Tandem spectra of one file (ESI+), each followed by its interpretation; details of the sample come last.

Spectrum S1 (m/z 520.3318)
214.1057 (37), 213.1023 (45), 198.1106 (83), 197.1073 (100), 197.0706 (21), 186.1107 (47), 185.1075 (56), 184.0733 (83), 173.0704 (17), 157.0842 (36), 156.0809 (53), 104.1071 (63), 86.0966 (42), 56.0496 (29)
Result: Small ions: 156.0809 C11H10N+, 104.1071 C5H14NO+, 86.0966 C5H12N+, 56.0496 C3H6N+. No formula scored well. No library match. Retention time: 412 s.

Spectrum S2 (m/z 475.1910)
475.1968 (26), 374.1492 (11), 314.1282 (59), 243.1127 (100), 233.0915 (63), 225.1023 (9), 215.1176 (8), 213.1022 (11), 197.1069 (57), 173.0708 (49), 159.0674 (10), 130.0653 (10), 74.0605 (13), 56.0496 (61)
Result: Small ions: 130.0653 C9H8N+, 74.0605 C3H8NO+, 56.0496 C3H6N+. No formula scored well. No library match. Retention time: 413 s.

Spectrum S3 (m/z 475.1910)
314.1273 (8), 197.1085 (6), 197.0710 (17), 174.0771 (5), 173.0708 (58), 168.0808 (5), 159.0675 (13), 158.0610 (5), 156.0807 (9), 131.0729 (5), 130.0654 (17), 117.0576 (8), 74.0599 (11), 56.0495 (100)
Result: Small ions: 156.0807 C11H10N+, 130.0654 C9H8N+, 74.0599 C3H8NO+, 56.0495 C3H6N+. No formula scored well. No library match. Retention time: 413 s.

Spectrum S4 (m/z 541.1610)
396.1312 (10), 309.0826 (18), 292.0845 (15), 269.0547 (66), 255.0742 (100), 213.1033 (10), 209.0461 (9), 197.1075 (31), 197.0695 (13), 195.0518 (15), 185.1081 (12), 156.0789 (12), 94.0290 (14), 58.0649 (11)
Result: Small ions: 94.0290 C5H4NO+, 58.0649 C3H8N+. No formula scored well. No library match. Retention time: 413 s.

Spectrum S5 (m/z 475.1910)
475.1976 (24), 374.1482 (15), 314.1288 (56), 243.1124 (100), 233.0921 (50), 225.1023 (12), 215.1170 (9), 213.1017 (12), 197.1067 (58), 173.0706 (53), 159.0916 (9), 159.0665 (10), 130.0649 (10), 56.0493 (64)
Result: Small ions: 130.0649 C9H8N+, 56.0493 C3H6N+. No formula scored well. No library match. Retention time: 416 s.

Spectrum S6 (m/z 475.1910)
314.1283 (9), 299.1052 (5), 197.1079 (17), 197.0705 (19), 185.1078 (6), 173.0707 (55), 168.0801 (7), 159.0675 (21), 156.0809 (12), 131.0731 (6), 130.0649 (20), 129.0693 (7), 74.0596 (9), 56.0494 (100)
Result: Small ions: 156.0809 C11H10N+, 130.0649 C9H8N+, 129.0693 C10H9+, 74.0596 C3H8NO+, 56.0494 C3H6N+. Tentative formulas, best first: C20H31N2O11+ (score 0.23, explains 92%). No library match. Retention time: 416 s.

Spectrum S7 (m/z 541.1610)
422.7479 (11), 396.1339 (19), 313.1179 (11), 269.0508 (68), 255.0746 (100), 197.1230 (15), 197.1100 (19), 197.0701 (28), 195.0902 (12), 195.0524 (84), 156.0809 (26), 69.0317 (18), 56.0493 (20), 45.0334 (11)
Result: Small ions: 156.0809 C11H10N+, 56.0493 C3H6N+, 45.0334 C2H5O+. No formula scored well. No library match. Retention time: 416 s.

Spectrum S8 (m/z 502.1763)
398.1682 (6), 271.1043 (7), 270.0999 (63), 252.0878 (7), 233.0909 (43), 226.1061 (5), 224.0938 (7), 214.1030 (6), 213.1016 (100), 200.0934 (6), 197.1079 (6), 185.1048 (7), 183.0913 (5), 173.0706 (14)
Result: No formula scored well. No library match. Retention time: 417 s.

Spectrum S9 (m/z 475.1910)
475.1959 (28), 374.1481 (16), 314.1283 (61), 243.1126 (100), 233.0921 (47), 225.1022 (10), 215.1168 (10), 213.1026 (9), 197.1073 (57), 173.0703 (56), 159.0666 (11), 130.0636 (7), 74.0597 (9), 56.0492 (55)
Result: Small ions: 74.0597 C3H8NO+, 56.0492 C3H6N+. No formula scored well. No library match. Retention time: 417 s.

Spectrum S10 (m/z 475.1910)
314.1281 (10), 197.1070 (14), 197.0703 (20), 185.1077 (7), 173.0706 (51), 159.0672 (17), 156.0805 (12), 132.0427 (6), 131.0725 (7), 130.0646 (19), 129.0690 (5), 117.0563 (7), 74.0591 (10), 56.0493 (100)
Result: Small ions: 156.0805 C11H10N+, 130.0646 C9H8N+, 129.0690 C10H9+, 74.0591 C3H8NO+, 56.0493 C3H6N+. No formula scored well. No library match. Retention time: 417 s.

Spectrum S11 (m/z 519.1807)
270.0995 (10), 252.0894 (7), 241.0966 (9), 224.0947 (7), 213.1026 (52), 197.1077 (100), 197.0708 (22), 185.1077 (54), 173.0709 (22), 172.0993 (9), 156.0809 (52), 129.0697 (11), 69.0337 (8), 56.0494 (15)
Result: Small ions: 156.0809 C11H10N+, 129.0697 C10H9+, 69.0337 C4H5O+, 56.0494 C3H6N+. Tentative formulas, best first: C21H31N2O13+ (score 0.09, explains 97%). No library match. Retention time: 418 s.

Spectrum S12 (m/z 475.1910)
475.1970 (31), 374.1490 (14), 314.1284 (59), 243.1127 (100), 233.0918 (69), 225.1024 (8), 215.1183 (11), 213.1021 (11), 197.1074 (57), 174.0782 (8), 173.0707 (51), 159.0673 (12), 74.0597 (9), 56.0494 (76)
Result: Small ions: 74.0597 C3H8NO+, 56.0494 C3H6N+. No formula scored well. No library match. Retention time: 419 s.

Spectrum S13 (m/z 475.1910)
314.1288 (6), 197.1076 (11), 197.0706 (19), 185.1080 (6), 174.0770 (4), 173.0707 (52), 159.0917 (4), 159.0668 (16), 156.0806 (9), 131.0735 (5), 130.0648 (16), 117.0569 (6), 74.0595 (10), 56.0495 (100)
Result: Small ions: 156.0806 C11H10N+, 130.0648 C9H8N+, 74.0595 C3H8NO+, 56.0495 C3H6N+. No formula scored well. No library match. Retention time: 419 s.

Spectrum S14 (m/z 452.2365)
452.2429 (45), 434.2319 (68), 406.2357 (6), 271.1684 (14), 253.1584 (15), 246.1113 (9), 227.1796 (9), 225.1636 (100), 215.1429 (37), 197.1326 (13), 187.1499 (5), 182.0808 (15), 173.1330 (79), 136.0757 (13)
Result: Small ions: 173.1330 C13H17+. Tentative formulas, best first: C20H39NO8P+ (score 0.08, explains 94%). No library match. Retention time: 419 s.

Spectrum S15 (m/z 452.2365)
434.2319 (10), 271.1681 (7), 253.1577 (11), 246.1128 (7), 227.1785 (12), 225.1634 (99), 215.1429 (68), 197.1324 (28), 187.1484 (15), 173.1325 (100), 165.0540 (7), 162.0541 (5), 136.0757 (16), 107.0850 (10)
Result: Small ions: 173.1325 C13H17+, 107.0850 C8H11+. No formula scored well. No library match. Retention time: 419 s.

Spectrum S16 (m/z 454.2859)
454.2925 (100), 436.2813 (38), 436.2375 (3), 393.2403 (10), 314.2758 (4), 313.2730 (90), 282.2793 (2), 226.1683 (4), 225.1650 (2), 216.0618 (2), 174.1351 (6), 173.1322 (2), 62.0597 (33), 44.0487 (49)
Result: Small ions: 62.0597 C2H8NO+, 44.0487 C2H6N+. No formula scored well. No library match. Retention time: 420 s.

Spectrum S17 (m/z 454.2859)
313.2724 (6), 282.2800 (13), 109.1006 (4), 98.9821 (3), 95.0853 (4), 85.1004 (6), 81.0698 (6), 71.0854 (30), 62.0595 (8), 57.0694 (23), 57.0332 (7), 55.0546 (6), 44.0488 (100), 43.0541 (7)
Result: Small ions: 85.1004 C6H13+, 81.0698 C6H9+, 71.0854 C5H11+, 62.0595 C2H8NO+, 57.0694 C4H9+, 57.0332 C3H5O+, 55.0546 C4H7+, 44.0488 C2H6N+, 43.0541 C3H7+. No formula scored well. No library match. Retention time: 420 s.

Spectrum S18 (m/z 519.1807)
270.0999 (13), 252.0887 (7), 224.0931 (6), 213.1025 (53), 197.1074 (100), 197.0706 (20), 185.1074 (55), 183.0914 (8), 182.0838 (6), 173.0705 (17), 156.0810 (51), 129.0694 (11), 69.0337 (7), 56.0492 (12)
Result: Small ions: 156.0810 C11H10N+, 129.0694 C10H9+, 56.0492 C3H6N+. Tentative formulas, best first: C21H31N2O13+ (score 0.10, explains 97%). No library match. Retention time: 421 s.

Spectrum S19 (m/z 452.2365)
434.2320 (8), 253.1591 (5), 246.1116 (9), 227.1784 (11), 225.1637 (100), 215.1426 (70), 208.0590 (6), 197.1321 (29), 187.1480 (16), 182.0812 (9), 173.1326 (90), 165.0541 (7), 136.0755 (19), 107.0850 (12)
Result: Small ions: 173.1326 C13H17+, 107.0850 C8H11+. No formula scored well. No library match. Retention time: 421 s.

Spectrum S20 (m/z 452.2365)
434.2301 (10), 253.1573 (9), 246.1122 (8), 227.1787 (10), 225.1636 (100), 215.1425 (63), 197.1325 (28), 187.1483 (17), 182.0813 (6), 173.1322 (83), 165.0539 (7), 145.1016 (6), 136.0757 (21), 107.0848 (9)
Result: Tentative formulas, best first: C18H40NNaO8P+ (score 0.70, explains 100%). The first would be C18H40NO8P as [M+Na]+. Under C18H40NNaO8P+: peaks explained: 434.2301 C18H38NNaO7P+, 227.1787 C17H23+, 225.1636 C17H21+, 215.1425 C15H19O+, 197.1325 C15H17+, 187.1483 C14H19+, 182.0813 C9H12NO3+, 173.1322 C13H17+, 165.0539 C9H9O3+, 145.1016 C11H13+, 136.0757 C8H10NO+, 107.0848 C8H11+. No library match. Retention time: 422 s.

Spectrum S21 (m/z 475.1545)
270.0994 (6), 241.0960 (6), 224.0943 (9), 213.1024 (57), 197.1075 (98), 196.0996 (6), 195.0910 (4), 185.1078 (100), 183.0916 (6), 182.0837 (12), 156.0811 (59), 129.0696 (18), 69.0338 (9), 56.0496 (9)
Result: Small ions: 156.0811 C11H10N+, 129.0696 C10H9+, 69.0338 C4H5O+, 56.0496 C3H6N+. Tentative formulas, best first: C19H27N2O12+ (score 0.22, explains 97%). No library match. Retention time: 422 s.

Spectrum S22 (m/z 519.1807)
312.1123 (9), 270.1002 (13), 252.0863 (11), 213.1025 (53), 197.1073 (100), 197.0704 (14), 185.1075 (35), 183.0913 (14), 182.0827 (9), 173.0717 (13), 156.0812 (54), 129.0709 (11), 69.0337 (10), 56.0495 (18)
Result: Small ions: 156.0812 C11H10N+, 56.0495 C3H6N+. No formula scored well. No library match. Retention time: 422 s.

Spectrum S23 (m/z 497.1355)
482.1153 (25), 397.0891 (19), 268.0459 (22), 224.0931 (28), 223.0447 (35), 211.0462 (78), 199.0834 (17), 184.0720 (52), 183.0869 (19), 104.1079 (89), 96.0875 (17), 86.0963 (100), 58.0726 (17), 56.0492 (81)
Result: Small ions: 104.1079 C5H14NO+, 86.0963 C5H12N+, 56.0492 C3H6N+. No formula scored well. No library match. Retention time: 423 s.

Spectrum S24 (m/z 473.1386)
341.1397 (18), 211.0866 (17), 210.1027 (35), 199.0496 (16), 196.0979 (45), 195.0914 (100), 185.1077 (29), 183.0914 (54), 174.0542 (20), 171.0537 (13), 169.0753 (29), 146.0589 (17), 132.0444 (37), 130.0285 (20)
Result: No formula scored well. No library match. Retention time: 424 s.

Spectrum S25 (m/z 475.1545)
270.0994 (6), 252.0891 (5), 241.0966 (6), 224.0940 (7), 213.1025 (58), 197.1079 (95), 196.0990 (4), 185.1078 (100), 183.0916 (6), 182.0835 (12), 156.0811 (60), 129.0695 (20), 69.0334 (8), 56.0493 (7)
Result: Small ions: 156.0811 C11H10N+, 129.0695 C10H9+, 56.0493 C3H6N+. Tentative formulas, best first: C19H27N2O12+ (score 0.23, explains 94%). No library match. Retention time: 424 s.

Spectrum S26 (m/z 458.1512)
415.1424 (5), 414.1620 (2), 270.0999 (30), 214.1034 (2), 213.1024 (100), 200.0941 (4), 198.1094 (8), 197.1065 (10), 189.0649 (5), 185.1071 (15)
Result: No formula scored well. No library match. Retention time: 425 s.

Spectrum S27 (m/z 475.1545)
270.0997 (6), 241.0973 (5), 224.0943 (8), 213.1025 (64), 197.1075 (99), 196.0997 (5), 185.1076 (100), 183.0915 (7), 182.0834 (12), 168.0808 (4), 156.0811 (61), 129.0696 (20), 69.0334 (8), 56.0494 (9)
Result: Small ions: 156.0811 C11H10N+, 129.0696 C10H9+, 56.0494 C3H6N+. Tentative formulas, best first: C19H27N2O12+ (score 0.24, explains 94%). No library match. Retention time: 425 s.

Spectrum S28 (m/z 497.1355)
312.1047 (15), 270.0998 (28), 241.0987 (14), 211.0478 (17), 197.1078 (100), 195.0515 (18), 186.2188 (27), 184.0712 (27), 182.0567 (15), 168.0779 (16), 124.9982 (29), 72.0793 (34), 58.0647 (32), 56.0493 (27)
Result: Small ions: 58.0647 C3H8N+, 56.0493 C3H6N+. No formula scored well. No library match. Retention time: 426 s.

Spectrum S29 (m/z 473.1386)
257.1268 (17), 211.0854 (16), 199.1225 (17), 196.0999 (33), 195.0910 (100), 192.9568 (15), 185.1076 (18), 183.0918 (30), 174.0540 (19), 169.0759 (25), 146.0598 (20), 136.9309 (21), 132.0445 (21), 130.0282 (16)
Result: No formula scored well. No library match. Retention time: 427 s.

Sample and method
Organism or sample type: Penicillium atrosanguineum
Mass spectrometer: 6545 Q-TOF LC/MS
Preparation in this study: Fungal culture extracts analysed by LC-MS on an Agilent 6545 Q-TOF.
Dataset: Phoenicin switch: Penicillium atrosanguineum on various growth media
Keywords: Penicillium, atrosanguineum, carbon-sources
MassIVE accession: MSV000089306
